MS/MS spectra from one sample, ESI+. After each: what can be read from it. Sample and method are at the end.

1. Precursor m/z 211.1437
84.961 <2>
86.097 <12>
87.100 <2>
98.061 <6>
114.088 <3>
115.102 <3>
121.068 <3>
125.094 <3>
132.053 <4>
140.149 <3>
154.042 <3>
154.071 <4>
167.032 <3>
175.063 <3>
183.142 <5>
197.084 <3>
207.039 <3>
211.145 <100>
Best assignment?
C11H19N2O2+; most likely C11H18N2O2 as [M+H]+. No structure assigned. Eluted at 223 s.

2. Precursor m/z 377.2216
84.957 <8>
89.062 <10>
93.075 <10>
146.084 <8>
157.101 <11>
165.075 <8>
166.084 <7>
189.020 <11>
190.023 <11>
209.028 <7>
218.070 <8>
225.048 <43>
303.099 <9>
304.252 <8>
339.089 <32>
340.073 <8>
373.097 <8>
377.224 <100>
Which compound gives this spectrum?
Small ions: 157.101 C12H13+. Formula: undetermined. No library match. Eluted at 216 s.

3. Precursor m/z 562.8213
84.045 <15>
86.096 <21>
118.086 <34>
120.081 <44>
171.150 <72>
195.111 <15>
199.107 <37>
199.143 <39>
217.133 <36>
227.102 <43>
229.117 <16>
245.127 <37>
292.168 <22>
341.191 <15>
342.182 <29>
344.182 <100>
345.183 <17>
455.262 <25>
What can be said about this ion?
Small ions: 171.150 C9H19N2O+, 120.081 C8H10N+, 118.086 C5H12NO2+, 86.096 C5H12N+, 84.045 C4H6NO+. Formula: undetermined. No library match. Eluted at 169 s.

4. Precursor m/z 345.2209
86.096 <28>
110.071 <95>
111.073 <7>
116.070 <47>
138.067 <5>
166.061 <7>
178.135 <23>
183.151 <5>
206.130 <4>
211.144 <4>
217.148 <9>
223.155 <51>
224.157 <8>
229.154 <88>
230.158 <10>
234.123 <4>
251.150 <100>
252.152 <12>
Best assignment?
Reads as magnesium adduct ion (MgC13H34N2O5Na+). Eluted at 158 s.

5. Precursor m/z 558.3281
86.096 <3>
120.081 <2>
129.102 <2>
171.147 <3>
199.144 <3>
263.139 <20> = C14H19N2O3+
264.144 <2>
360.191 <100> = C19H26N3O4+
361.195 <19>
362.198 <2>
Annotation?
Likely CC(C)C(N)C(=O)NC(C(=O)N1CCCC1C(=O)N1CCCC1C(=O)NC(Cc1ccccc1)C(=O)O)C(C)C or a close isomer (C29H43N5O6, [M+H]+). Class: Polypeptides. Eluted at 158 s.
Chance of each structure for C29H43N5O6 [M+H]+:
  0.78 CC(C)C(N)C(=O)NC(C(=O)N1CCCC1C(=O)N1CCCC1C(=O)NC(Cc1ccccc1)C(=O)O)C(C)C
  0.22 not listed

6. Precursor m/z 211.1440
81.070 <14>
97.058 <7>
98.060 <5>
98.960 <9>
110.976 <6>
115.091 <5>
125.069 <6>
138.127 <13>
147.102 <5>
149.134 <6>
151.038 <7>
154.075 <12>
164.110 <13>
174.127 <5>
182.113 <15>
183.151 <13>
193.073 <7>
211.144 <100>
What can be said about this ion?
Best ion formula, uncertain: C11H19N2O2+. Eluted at 188 s.

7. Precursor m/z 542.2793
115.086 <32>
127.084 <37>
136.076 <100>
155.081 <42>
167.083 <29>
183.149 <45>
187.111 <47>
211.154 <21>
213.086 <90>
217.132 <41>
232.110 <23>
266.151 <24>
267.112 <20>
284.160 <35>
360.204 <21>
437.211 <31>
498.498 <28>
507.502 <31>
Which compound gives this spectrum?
Small ions: 136.076 C8H10NO+, 115.086 C5H11N2O+. Formula: undetermined. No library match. Eluted at 188 s.

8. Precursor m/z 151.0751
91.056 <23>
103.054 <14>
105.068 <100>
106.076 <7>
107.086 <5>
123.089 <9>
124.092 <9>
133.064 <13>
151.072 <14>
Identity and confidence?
Best ion formula, uncertain: C9H11O2+. May be an in-source fragment. Eluted at 213 s.

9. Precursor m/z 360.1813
103.038 <33> = C4H7O3+
154.063 <10> = C8H10O3+•
155.070 <11> = C8H11O3+
156.082 <22> = C11H10N+
167.068 <9>
168.080 <29> = C12H10N+
185.083 <9> = C12H11NO+•
258.151 <32>
270.148 <52> = C17H20NO2+ (C3H6O3 lost)
282.147 <41> = C18H20NO2+ (C2H6O3 lost)
283.154 <10> = C15H23O5+ (C5H3N lost)
296.163 <13> = C19H22NO2+ (CH2O2 + H2O lost)
300.161 <80>
301.163 <9>
312.161 <10> = C19H22NO3+ (CH4O2 lost)
314.170 <15>
324.161 <12> = C20H22NO3+ (2 H2O lost)
360.181 <100> = C20H26NO5+ precursor
What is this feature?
C20H26NO5+; most likely C20H25NO5 as [M+H]+. No structure assigned. Eluted at 190 s.

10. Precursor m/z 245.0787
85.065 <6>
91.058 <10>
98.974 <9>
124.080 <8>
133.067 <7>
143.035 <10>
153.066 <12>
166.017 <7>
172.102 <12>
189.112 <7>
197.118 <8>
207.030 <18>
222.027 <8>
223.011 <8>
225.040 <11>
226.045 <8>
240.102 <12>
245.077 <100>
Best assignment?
Best ion formula, uncertain: C12H14NaO4+. A better scan would help confirm this. Eluted at 212 s.

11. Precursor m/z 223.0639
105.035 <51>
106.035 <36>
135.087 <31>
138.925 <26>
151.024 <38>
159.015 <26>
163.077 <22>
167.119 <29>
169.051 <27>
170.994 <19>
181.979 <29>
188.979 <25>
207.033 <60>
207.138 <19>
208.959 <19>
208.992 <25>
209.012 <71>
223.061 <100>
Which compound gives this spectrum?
Reads as siloxane background ion. A better scan would help confirm this. Eluted at 200 s.

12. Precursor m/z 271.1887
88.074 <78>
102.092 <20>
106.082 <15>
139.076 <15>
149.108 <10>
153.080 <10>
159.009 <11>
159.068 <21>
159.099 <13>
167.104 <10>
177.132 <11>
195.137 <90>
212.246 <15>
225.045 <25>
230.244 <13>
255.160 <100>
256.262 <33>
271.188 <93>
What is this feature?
Formula: undetermined. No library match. Eluted at 203 s.

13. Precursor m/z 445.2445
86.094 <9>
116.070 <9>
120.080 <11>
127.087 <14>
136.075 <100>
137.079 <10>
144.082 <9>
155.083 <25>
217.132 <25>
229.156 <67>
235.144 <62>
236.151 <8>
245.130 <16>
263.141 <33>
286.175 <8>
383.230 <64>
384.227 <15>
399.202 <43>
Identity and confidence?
Mass differences fit C2H6O to 399.202. Small ions: 144.082 C10H10N+, 127.087 C6H11N2O+, 120.080 C8H10N+, 116.070 C5H10NO2+. Formula: undetermined. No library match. Eluted at 170 s.

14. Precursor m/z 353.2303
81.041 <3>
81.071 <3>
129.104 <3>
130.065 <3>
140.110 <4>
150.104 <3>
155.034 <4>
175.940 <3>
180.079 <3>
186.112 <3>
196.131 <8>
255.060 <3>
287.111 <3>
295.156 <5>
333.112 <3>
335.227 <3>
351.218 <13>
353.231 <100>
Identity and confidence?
Small ions: 130.065 C9H8N+, 81.071 C6H9+. Formula: undetermined. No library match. Eluted at 190 s.

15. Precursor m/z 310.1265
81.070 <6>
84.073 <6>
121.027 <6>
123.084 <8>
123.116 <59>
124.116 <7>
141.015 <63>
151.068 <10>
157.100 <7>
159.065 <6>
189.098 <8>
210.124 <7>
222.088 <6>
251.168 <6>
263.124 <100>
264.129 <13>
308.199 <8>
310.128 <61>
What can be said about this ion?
Best ion formula, uncertain: C13H21NNaO6+. Eluted at 201 s.

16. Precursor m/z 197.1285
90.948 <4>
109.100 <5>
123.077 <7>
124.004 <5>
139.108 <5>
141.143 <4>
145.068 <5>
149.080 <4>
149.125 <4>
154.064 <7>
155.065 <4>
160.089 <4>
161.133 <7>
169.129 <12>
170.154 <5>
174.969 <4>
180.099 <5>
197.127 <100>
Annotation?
Composition C10H17N2O2+; not identified further. A better scan would help confirm this. Eluted at 197 s.

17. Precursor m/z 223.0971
81.072 <8>
95.085 <16> = C7H11+
97.967 <12>
121.029 <12> = C7H5O2+
123.092 <9>
146.037 <12> = C9H6O2+•
149.023 <100> = C8H5O3+ (C4H10O lost)
150.015 <7>
159.961 <5>
177.054 <58> = C10H9O3+ (C2H6O lost)
178.045 <18>
179.149 <12>
205.099 <7>
208.105 <9>
Best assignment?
Likely Diethyl phthalate, CCOC(=O)c1ccccc1C(=O)OCC (C12H14O4, [M+H]+). Class: Benzene and substituted derivatives. Eluted at 213 s.
Chance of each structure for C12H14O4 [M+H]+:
  0.89 Diethyl phthalate, CCOC(=O)c1ccccc1C(=O)OCC
  0.11 not listed

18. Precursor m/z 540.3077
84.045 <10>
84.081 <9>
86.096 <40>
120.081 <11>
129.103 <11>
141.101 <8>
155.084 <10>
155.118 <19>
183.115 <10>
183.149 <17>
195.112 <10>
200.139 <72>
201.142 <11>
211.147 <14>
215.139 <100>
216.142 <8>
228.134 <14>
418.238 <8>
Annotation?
Small ions: 129.103 C6H13N2O+, 120.081 C8H10N+, 86.096 C5H12N+, 84.081 C5H10N+, 84.045 C4H6NO+. Formula: undetermined. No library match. Eluted at 157 s.

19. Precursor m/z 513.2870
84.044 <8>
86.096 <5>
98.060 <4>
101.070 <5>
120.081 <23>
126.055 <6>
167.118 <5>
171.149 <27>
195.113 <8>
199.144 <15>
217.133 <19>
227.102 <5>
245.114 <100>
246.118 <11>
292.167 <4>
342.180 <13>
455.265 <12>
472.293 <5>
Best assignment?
Small ions: 120.081 C8H10N+, 86.096 C5H12N+, 84.044 C4H6NO+. Formula: undetermined. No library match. Eluted at 161 s.

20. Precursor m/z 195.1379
77.004 <13>
83.085 <15> = C6H11+
93.070 <19> = C7H9+
95.084 <26>
107.081 <21>
109.101 <85> = C8H13+ (C4H6O2 lost)
111.083 <13>
125.096 <37> = C8H13O+ (C4H6O lost)
127.075 <12> = C7H11O2+ (C5H8 lost)
131.975 <28>
135.119 <17>
139.075 <100> = C8H11O2+ (C4H8 lost)
149.130 <28>
151.149 <61> = C11H19+ (CO2 lost)
161.073 <16>
167.143 <62> = C11H19O+ (CO lost)
169.085 <17>
195.138 <86> = C12H19O2+ precursor
What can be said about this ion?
C12H19O2+; most likely C12H18O2 as [M+H]+. No structure assigned. Eluted at 220 s.

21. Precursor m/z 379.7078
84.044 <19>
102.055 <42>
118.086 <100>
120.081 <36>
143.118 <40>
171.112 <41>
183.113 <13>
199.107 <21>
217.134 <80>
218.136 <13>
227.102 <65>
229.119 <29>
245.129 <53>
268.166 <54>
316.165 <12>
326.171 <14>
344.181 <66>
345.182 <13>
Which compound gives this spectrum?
Small ions: 120.081 C8H10N+, 118.086 C5H12NO2+, 102.055 C4H8NO2+, 84.044 C4H6NO+. Formula: undetermined. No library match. Eluted at 159 s.

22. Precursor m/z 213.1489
83.082 <19>
84.960 <14>
91.054 <10> = C7H7+
95.086 <27> = C7H11+
107.086 <19> = C8H11+
109.101 <29> = C8H13+
111.079 <28> = C7H11O+
115.999 <9>
125.095 <36> = C8H13O+ (C4H8O2 lost)
139.075 <24> = C8H11O2+ (C4H10O lost)
149.133 <51> = C11H17+ (CH2O2 + H2O lost)
151.149 <100>
167.143 <14> = C11H19O+ (CH2O2 lost)
177.018 <14>
180.066 <12>
195.137 <86> = C12H19O2+ (H2O lost)
196.142 <19>
213.151 <21>
What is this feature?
C12H21O3+; most likely C12H20O3 as [M+H]+. No structure assigned. Eluted at 220 s.

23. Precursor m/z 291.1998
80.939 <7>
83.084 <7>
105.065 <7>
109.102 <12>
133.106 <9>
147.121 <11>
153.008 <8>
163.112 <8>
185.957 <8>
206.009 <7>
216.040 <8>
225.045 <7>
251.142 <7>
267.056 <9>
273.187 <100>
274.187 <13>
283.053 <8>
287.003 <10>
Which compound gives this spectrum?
Mass differences fit H2O to 273.187. Small ions: 83.084 C6H11+. Formula: undetermined. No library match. Eluted at 219 s.

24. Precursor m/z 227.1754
86.096 <38> = C5H12N+
87.100 <2>
98.095 <1>
114.091 <6> = C6H12NO+
154.160 <10> = C10H20N+ (C2H3NO2 lost)
155.161 <2>
171.109 <1>
182.154 <13> = C11H20NO+ (CH3NO lost)
199.180 <12> = C11H23N2O+ (CO lost)
200.183 <1>
227.176 <100> = C12H23N2O2+ precursor
What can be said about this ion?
[M+H]+ of C12H22N2O2; a weak lead is Cyclo(L-leucyl-leucyl), CC(C)CC1NC(=O)C(CC(C)C)NC1=O or something close to it. Class: Carboxylic acids and derivatives. Eluted at 169 s.
Chance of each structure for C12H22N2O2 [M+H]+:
  0.51 Cyclo(L-leucyl-leucyl), CC(C)CC1NC(=O)C(CC(C)C)NC1=O
  0.04 Cyclo-(Leu-Ile), CCC(C)C1N=C(O)C(CC(C)C)N=C1O
  0.45 not listed

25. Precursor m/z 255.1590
109.101 <20> = C8H13+
111.082 <7>
123.079 <5> = C8H11O+
135.082 <13>
137.096 <14> = C9H13O+
139.078 <13>
149.131 <7> = C11H17+
151.150 <13>
153.088 <7>
175.145 <5>
177.131 <5>
191.142 <11> = C13H19O+ (CH2O2 + H2O lost)
193.155 <5>
194.164 <5>
195.138 <100> = C12H19O2+ (C2H4O2 lost)
196.142 <28>
237.145 <8>
255.161 <24> = C14H23O4+ precursor
Identity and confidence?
C14H23O4+; most likely C14H22O4 as [M+H]+. No structure assigned. Eluted at 203 s.

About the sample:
Organism listed for the study: Homo sapiens
Acquired on: maXis
Preparation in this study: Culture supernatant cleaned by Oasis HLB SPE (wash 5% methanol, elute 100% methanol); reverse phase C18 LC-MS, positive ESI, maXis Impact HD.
Sample: material: culture supernatant; setting: anaerobic; method: C18 reverse phase, positive ESI, maXis Impact HD; strain: Peptostreptococcus sp. CC14N; medium: reinforced clostridial medium; extract: SPE, 100% methanol elution
Project: HMP cultures full set
Keywords: bacteria, cultures, gut
